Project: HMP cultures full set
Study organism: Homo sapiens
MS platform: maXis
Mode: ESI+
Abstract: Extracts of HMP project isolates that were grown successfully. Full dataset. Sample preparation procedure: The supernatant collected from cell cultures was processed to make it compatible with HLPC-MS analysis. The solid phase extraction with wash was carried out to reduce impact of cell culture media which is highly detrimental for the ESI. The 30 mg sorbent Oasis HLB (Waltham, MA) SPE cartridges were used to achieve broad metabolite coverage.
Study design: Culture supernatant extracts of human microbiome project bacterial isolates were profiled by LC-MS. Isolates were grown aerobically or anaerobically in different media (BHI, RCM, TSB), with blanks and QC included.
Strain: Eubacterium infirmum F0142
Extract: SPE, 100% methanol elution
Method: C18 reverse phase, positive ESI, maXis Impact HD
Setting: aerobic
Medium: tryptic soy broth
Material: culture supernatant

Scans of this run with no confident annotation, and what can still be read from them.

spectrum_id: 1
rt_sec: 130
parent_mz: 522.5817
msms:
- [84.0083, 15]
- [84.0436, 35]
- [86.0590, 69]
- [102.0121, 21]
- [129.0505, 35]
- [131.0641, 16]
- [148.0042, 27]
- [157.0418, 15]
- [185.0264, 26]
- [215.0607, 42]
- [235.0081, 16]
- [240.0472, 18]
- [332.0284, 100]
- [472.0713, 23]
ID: Low-mass fragments fit 86.0590 C4H8NO+, 84.0083 C3H2NO2+.

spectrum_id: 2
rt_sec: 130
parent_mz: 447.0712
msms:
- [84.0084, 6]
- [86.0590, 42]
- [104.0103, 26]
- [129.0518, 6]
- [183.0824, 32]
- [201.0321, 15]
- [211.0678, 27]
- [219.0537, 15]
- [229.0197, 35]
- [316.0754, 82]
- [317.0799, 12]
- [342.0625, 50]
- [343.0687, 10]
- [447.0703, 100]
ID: Low-mass fragments fit 86.0590 C4H8NO+, 84.0084 C3H2NO2+.

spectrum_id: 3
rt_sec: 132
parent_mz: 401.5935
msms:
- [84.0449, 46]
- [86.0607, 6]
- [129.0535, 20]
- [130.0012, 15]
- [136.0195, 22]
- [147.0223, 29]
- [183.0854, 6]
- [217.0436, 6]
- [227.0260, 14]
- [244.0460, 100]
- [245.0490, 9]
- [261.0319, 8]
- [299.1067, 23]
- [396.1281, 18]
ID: Low-mass fragments fit 86.0607 C4H8NO+, 84.0449 C4H6NO+. Possible markers: 84.0449 (glutamate or glutamine fragment).
